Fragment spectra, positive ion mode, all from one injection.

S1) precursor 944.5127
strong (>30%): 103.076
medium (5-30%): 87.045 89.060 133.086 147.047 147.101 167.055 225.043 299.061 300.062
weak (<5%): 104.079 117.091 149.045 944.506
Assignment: Small ions: 89.060 C4H9O2+, 87.045 C4H7O2+. RT 548 s.

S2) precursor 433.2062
strong (>30%): 155.070 433.206 [C20H33O10+ (precursor)]
medium (5-30%): 83.050 [C5H7O+] 111.044 [C6H7O2+] 129.055 [C6H9O3+] 156.073 173.081 217.107 [C10H17O5+] 389.180 [C18H29O9+ loss of C2H4O]
weak (<5%): 101.060 113.060 127.075 [C7H11O2+] 174.084 261.133
Assignment: [M+H]+ of C20H32O10; best candidate, uncertain: 1,4,7,14,17,20-hexaoxacyclohexacosane-8,13,21,26-tetrone, O=C1CCCCC(=O)OCCOCCOC(=O)CCCCC(=O)OCCOCCO1. Class: Carboxylic acids and derivatives. (p = 0.67). RT 551 s.
Structure candidates for C20H32O10 [M+H]+, most likely first: 1,4,7,14,17,20-hexaoxacyclohexacosane-8,13,21,26-tetrone, O=C1CCCCC(=O)OCCOCCOC(=O)CCCCC(=O)OCCOCCO1: 67%; none of these: 33%

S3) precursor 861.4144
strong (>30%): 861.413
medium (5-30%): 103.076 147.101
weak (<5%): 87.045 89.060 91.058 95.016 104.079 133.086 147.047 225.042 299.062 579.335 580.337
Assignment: Small ions: 89.060 C4H9O2+, 87.045 C4H7O2+. RT 552 s.

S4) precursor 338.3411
strong (>30%): 83.086 [C6H11+] 95.086 [C7H11+] 97.102 [C7H13+] 321.315 [C22H41O+ loss of NH3] 338.341 [C22H44NO+ (precursor)]
medium (5-30%): 81.070 [C6H9+] 100.076 [C5H10NO+] 109.101 [C8H13+] 111.117 [C8H15+] 114.092 [C6H12NO+] 121.101 [C9H13+] 135.117 [C10H15+] 149.132 [C11H17+ loss of C11H27NO] 303.304 [C22H39+ loss of H2O + NH3]
Assignment: Likely formula C22H43NO ([M+H]+, ion C22H44NO+). Class: Fatty Acyls. (p = 0.97). RT 557 s.

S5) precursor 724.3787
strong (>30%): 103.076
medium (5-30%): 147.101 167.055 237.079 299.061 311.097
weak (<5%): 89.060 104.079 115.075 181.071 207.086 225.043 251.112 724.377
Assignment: Ranked ion formulas (unconfirmed): C33H58NO16+ (93% of fragment height). RT 558 s.

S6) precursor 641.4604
strong (>30%): 359.203
medium (5-30%): 103.076 [C5H11O2+] 360.207 641.458 [C34H66NaO9+ (precursor)]
weak (<5%): 89.060 95.016 133.086 147.047 147.101 [C7H15O3+] 309.278
Assignment: Best ion formula, uncertain: C34H66NaO9+. (p = 0.51). RT 558 s.

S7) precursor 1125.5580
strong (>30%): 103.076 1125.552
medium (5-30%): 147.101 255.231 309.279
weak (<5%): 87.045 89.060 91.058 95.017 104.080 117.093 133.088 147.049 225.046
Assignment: Small ions: 89.060 C4H9O2+, 87.045 C4H7O2+. RT 561 s.

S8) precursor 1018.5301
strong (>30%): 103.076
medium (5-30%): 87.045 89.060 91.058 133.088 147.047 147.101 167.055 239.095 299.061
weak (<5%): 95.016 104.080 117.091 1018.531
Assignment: Small ions: 89.060 C4H9O2+, 87.045 C4H7O2+. RT 578 s.

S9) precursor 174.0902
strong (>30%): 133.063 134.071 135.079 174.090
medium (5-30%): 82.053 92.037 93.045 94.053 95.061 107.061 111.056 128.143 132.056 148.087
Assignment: No annotation. RT 587 s.

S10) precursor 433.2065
strong (>30%): 155.070 433.206 [C20H33O10+ (precursor)]
medium (5-30%): 83.050 [C5H7O+] 111.044 [C6H7O2+] 129.055 [C6H9O3+] 156.073 173.081 217.107 [C10H17O5+] 389.180 [C18H29O9+ loss of C2H4O]
weak (<5%): 101.060 113.060 127.075 [C7H11O2+] 174.084 261.133
Assignment: [M+H]+ of C20H32O10; best candidate, uncertain: 1,4,7,14,17,20-hexaoxacyclohexacosane-8,13,21,26-tetrone, O=C1CCCCC(=O)OCCOCCOC(=O)CCCCC(=O)OCCOCCO1. Class: Carboxylic acids and derivatives. (p = 0.67). RT 604 s.
Structure candidates for C20H32O10 [M+H]+, most likely first: 1,4,7,14,17,20-hexaoxacyclohexacosane-8,13,21,26-tetrone, O=C1CCCCC(=O)OCCOCCOC(=O)CCCCC(=O)OCCOCCO1: 67%; none of these: 33%

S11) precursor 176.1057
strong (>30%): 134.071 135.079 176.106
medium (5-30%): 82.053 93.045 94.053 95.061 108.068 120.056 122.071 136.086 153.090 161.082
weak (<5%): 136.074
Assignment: Ranked ion formulas (unconfirmed): C11H14NO+ (40% of fragment height). RT 605 s.

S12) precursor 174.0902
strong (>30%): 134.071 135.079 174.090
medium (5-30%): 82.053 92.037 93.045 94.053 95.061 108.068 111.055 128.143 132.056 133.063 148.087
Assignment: No annotation. RT 609 s.

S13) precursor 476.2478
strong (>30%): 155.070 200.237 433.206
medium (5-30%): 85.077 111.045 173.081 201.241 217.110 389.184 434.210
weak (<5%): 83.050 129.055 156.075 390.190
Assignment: Small ions: 85.077 C4H9N2+. Ranked ion formulas (unconfirmed): C26H38NO5S+ (84% of fragment height). RT 612 s.

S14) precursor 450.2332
strong (>30%): 155.070 433.206 [C20H33O10+ loss of NH3]
medium (5-30%): 111.044 [C6H7O2+] 156.074 173.081 217.107 [C10H17O5+] 389.180 [C18H29O9+ loss of C2H7NO] 434.210
weak (<5%): 83.050 [C5H7O+] 127.075 129.055 [C6H9O3+] 261.133 390.183 435.211
Assignment: [M+NH4]+ of C20H32O10, probably 1,4,7,14,17,20-hexaoxacyclohexacosane-8,13,21,26-tetrone, O=C1CCCCC(=O)OCCOCCOC(=O)CCCCC(=O)OCCOCCO1. Class: Carboxylic acids and derivatives. (p = 0.74). RT 622 s.
Structure candidates for C20H32O10 [M+NH4]+, most likely first: 1,4,7,14,17,20-hexaoxacyclohexacosane-8,13,21,26-tetrone, O=C1CCCCC(=O)OCCOCCOC(=O)CCCCC(=O)OCCOCCO1: 74%; none of these: 26%

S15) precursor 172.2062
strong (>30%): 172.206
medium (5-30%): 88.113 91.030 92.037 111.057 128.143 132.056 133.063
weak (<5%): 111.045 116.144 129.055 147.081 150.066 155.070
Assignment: Best ion formula, uncertain: C11H26N+. This spectrum alone may not be enough to confirm it. RT 631 s.

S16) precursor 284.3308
strong (>30%): 284.331 [C19H42N+ (precursor)]
medium (5-30%): 186.222 [C12H28N+ loss of C7H14]
weak (<5%): 99.081 102.129 [C6H16N+ loss of C13H26] 110.073 116.974 149.084 172.208 [C11H26N+ loss of C8H16] 175.100 187.225 202.112 233.899 238.883 261.895
Assignment: Best ion formula, uncertain: C19H42N+. A better scan would help confirm this. (p = 0.81). RT 634 s.

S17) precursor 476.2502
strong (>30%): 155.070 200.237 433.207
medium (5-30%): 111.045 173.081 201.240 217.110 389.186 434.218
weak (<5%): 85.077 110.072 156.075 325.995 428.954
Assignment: Ranked ion formulas (unconfirmed): C22H38NO10+ (75% of fragment height). RT 635 s.

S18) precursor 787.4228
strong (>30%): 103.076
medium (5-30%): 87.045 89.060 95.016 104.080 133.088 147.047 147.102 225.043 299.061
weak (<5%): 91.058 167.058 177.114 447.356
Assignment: Small ions: 89.060 C4H9O2+, 87.045 C4H7O2+. RT 635 s.

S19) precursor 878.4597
strong (>30%): 103.076 [C5H11O2+]
medium (5-30%): 89.060 [C4H9O2+] 95.016 133.088 147.047 147.101 [C7H15O3+] 225.043
weak (<5%): 87.045 91.059 104.079 145.070 167.058 299.062 [C9H15O11+] 359.035
Assignment: Best ion formula, uncertain: C38H72NO21+. (p = 0.55). RT 635 s.

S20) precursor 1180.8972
strong (>30%): 309.278 [C20H37O2+]
medium (5-30%): 103.076 [C5H11O2+] 310.282
weak (<5%): 81.070 83.086 89.060 95.086 97.102 109.101 147.103 353.305 1180.902 [C64H126NO17+ (precursor)]
Assignment: Best ion formula, uncertain: C64H126NO17+. (p = 0.57). RT 638 s.
Structure candidates for C64H122O17 [M+NH4]+, most likely first: CCCCCCCCC=CCCCCCCCC(=O)OCCOCCOCCOCCOCCOCCOCCOCCOCCOCCOCCOCCOCCOCCOC(=O)CCCCCCCC=CCCCCCCCC (in silico): 17%; none of these: 83%

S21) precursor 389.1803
strong (>30%): 149.023 [C8H5O3+] 155.070 173.081 389.180 [C18H29O9+ (precursor)]
medium (5-30%): 83.050 [C5H7O+] 111.044 [C6H7O2+] 127.075 [C7H11O2+] 129.055 [C6H9O3+] 156.074 167.034 [C8H7O4+] 217.107 [C10H17O5+ loss of C8H12O4]
weak (<5%): 101.060 113.060 345.156
Assignment: [M+H]+ of C18H28O9; best candidate, uncertain: 1,4,7,14,17-pentaoxacyclotricosane-8,13,18,23-tetrone, O=C1CCCCC(=O)OCCOC(=O)CCCCC(=O)OCCOCCO1. (p = 0.65). RT 639 s.
Structure candidates for C18H28O9 [M+H]+, most likely first: 1,4,7,14,17-pentaoxacyclotricosane-8,13,18,23-tetrone, O=C1CCCCC(=O)OCCOC(=O)CCCCC(=O)OCCOCCO1: 65%; none of these: 35%

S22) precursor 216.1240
strong (>30%): 110.072 [C5H8N3+ loss of C4H7N2Na] 111.044 134.071 [C7H8N3+ loss of C2H7N2Na] 149.082 [C7H9N4+ loss of C2H6NNa] 155.070 173.081 175.098 176.095 216.124 [C9H15N5Na+ (precursor)]
medium (5-30%): 129.055 135.068 [C6H7N4+ loss of C3H8NNa] 148.089 [C8H10N3+ loss of CH5N2Na] 176.107 177.103
Assignment: Best ion formula, uncertain: C9H15N5Na+. Another ion of the same compound would help confirm this. (p = 0.78). RT 640 s.

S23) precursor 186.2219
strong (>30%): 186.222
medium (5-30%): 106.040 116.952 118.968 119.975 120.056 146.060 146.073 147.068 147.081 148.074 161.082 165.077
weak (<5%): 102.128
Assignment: Best ion formula, uncertain: C12H28N+. May be an in-source fragment. RT 641 s.

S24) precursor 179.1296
strong (>30%): 137.082 [C6H9N4+ loss of C3H6] 179.129 [C9H15N4+ (precursor)]
medium (5-30%): 95.061 [C5H7N2+ loss of C4H8N2] 96.056 [C4H6N3+ loss of C5H9N] 97.076 [C5H9N2+ loss of C4H6N2] 110.072 [C5H8N3+ loss of C4H7N] 111.092 [C6H11N2+ loss of C3H4N2] 112.087 [C5H10N3+ loss of C4H5N] 116.972 122.071 [C6H8N3+ loss of C3H7N] 136.087 [C7H10N3+ loss of C2H5N] 138.102 [C7H12N3+ loss of C2H3N] 139.098 [C6H11N4+ loss of C3H4] 162.102 [C9H12N3+ loss of NH3]
Assignment: Ion formula C9H15N4+; adduct and structure open. A better scan would help confirm this. (p = 0.97). RT 644 s.

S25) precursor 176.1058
strong (>30%): 134.071 135.079 [C9H11O+ loss of C2H3N] 176.106 [C11H14NO+ (precursor)]
medium (5-30%): 82.053 93.045 94.053 95.061 108.069 135.067 136.074 136.086 137.082 153.090 161.082
Assignment: Best ion formula, uncertain: C11H14NO+. A better scan would help confirm this. (p = 0.86). RT 645 s.

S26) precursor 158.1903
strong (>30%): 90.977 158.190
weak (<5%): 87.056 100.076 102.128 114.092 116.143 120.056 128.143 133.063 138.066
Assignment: Likely inorganic or metal-containing ion. A better scan would help confirm this. (p = 0.75). RT 648 s.

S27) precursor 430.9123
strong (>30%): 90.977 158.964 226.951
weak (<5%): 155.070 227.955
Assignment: Likely inorganic or metal-containing ion. (p = 0.80). RT 649 s.

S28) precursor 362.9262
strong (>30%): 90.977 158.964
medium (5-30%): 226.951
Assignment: Probably not a sample metabolite as such: salt cluster ion, C5H5O10Na6+. (p = 0.94). RT 649 s.

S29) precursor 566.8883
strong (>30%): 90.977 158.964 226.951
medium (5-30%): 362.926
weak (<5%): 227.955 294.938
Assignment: Likely inorganic or metal-containing ion. (p = 0.80). RT 650 s.

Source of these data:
Sample origin: Homo sapiens
MS platform: Q Exactive
Study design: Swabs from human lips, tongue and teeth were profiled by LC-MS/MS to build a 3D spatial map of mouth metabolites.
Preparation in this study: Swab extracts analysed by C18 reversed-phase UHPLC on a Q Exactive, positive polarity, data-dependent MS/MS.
Method: C18 RP-UHPLC, Q Exactive, positive mode
Material: mouth swab
Title: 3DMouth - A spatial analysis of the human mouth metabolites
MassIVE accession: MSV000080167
